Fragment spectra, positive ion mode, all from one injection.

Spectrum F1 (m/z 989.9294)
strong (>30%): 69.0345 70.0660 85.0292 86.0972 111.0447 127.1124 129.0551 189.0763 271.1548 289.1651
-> Small ions: 129.0551 C6H9O3+, 127.1124 C8H15O+, 111.0447 C6H7O2+, 86.0972 C5H12N+, 85.0292 C4H5O2+. Often a marker: 86.0972 (leucine or isoleucine immonium); isomers are possible. No formula scored well. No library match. Retention 13.0 min.

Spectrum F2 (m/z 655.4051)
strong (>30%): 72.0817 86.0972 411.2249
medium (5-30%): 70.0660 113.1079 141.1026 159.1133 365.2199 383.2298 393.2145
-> Small ions: 159.1133 C7H15N2O2+, 141.1026 C7H13N2O+, 113.1079 C6H13N2+, 86.0972 C5H12N+. Often a marker: 86.0972 (leucine or isoleucine immonium); isomers are possible. No formula scored well. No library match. Retention 13.0 min.

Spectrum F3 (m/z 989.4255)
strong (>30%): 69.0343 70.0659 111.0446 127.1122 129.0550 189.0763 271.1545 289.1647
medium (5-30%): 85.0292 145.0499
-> Small ions: 145.0499 C6H9O4+, 129.0550 C6H9O3+, 127.1122 C8H15O+, 111.0446 C6H7O2+, 85.0292 C4H5O2+, 70.0659 C4H8N+. Often a marker: 70.0659 (proline immonium); isomers are possible. No formula scored well. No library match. Retention 13.0 min.

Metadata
Species: Pseudomonas fluorescens
Instrument: Q Exactive
Preparation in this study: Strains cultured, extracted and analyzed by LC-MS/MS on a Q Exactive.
Strain: Pf3
Title: Tiny Earth JGI strains Batch 1
Tags: Tiny Earth, JGI, Antibiotic Discovery
